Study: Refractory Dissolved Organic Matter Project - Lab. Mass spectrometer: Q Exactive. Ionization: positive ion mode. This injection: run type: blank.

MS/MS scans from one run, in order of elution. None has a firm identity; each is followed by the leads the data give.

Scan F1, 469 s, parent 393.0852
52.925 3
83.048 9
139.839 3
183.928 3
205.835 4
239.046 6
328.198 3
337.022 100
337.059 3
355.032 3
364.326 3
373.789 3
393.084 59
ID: Losses from the precursor: C4H8 to 337.022.

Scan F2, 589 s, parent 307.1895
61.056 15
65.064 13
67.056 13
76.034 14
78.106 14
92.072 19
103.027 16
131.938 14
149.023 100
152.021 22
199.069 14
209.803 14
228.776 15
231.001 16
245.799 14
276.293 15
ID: Ion C18H27O4+, likely [M+H]+ of C18H26O4; structure open.

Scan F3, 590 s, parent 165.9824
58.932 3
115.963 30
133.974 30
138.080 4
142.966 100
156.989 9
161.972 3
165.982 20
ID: Reads as inorganic or metal-containing ion.

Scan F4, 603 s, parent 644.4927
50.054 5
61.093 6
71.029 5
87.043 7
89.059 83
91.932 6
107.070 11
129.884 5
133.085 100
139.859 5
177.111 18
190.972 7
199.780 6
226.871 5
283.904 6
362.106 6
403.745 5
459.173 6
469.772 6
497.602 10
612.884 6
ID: [M+NH4]+ of C32H66O11; a weak lead is CCCCCCCCCCCCOCCOCCOCCOCCOCCOCCOCCOCCOCCOCCO or something close to it. A better scan would help confirm this.
Candidates for C32H66O11 [M+NH4]+, with the chance of each: CCCCCCCCCCCCOCCOCCOCCOCCOCCOCCOCCOCCOCCOCCO: 0.53; CCCCCCCCCCCCC(O)COCCOCCOCCOCCOCCOCCOCCOCCOCCO: 0.03; none of these: 0.44
Annotated peaks: 177.111 = C8H17O4+; 133.085 = C6H13O3+; 107.070 = C4H11O3+; 89.059 = C4H9O2+; 87.043 = C4H7O2+

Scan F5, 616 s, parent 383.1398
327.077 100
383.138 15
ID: Ion C22H24O4P+, likely [M+H]+ of C22H23O4P; structure open.
Candidates for C22H23O4P [M+H]+, with the chance of each: (4-tert-butylphenyl) diphenyl phosphate, CC(C)(C)c1ccc(OP(=O)(Oc2ccccc2)Oc2ccccc2)cc1: 0.41; (2-tert-butylphenyl) diphenyl phosphate, CC(C)(C)c1ccccc1OP(=O)(Oc1ccccc1)Oc1ccccc1: 0.15; (2-butan-2-ylphenyl) diphenyl phosphate, CCC(C)c1ccccc1OP(=O)(Oc1ccccc1)Oc1ccccc1: 0.05; none of these: 0.39
Annotated peaks: 383.138 = C22H24O4P+ precursor; 327.077 = C18H16O4P+ (C4H8 lost)

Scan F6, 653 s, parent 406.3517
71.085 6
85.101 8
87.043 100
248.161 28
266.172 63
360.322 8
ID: Ion C22H48NO5+, likely [M+NH4]+ of C22H44O5; structure open. A better scan would help confirm this.
Candidates for C22H44O5 [M+NH4]+, with the chance of each: CCCCCCCCCCCCCCOCCOCCOCCOC(C)=O (in silico): 0.20; none of these: 0.80
Annotated peaks: 87.043 = C4H7O2+; 85.101 = C6H13+; 71.085 = C5H11+

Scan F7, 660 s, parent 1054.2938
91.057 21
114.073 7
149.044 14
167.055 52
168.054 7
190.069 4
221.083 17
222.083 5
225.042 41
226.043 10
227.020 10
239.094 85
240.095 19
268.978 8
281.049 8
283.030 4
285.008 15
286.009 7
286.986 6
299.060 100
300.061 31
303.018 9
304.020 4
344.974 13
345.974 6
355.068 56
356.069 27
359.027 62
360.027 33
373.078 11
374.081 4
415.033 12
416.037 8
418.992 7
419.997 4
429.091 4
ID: Reads as siloxane background ion.

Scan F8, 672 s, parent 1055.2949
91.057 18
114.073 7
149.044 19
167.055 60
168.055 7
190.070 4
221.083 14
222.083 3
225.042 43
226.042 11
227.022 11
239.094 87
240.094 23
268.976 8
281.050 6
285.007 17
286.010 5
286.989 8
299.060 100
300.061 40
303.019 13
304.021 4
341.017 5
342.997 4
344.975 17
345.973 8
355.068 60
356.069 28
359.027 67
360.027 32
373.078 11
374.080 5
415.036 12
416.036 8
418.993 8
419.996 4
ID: Reads as siloxane background ion.

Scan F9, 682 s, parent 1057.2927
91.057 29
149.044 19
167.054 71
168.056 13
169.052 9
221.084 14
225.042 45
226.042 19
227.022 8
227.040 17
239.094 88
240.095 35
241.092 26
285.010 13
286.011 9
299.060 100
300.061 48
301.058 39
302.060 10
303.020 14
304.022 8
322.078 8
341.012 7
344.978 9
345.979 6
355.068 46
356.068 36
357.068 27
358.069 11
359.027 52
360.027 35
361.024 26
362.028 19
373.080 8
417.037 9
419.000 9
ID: Reads as siloxane background ion.

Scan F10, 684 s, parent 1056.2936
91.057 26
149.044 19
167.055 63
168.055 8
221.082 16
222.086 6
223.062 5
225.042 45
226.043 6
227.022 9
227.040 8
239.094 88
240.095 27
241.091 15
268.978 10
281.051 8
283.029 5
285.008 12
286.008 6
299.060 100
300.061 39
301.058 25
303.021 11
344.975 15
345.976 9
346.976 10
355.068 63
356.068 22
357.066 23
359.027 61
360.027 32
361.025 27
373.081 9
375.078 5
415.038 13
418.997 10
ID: Reads as siloxane background ion.

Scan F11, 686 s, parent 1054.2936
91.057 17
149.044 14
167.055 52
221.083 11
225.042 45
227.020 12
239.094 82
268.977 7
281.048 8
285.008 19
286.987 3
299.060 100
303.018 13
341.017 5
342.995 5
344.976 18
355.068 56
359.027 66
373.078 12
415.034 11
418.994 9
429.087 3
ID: Reads as siloxane background ion.

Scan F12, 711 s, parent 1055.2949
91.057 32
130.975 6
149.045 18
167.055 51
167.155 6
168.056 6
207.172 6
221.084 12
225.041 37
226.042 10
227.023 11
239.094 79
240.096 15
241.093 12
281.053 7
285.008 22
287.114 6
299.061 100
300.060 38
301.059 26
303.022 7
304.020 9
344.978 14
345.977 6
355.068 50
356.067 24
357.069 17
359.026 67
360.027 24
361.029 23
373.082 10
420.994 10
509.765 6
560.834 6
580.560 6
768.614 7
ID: Reads as siloxane background ion.

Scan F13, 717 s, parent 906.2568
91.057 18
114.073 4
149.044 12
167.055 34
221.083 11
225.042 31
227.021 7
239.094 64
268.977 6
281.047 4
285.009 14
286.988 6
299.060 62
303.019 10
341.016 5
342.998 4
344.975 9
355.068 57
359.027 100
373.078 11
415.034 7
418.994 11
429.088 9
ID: Reads as siloxane background ion.

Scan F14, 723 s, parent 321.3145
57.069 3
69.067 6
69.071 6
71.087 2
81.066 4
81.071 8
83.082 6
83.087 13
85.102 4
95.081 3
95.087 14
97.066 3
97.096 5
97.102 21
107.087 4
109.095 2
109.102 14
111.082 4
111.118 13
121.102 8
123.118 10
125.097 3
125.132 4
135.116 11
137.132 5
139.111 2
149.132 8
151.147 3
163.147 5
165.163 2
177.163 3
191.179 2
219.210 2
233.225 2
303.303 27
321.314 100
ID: The ion is C22H41O+. A better scan would help confirm this.

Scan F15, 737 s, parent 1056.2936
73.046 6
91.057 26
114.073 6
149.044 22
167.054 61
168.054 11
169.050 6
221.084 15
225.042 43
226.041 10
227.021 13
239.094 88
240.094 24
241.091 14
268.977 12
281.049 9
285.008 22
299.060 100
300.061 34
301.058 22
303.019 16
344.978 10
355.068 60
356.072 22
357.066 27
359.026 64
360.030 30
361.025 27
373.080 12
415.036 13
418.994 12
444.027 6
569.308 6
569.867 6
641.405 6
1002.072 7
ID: Reads as siloxane background ion.

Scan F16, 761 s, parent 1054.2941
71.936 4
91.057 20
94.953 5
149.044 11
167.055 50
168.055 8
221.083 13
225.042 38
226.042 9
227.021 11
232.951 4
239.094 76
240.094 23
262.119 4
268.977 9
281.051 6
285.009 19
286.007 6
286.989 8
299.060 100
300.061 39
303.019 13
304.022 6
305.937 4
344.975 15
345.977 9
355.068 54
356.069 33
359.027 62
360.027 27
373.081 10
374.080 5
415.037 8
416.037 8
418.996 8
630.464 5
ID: Reads as siloxane background ion.
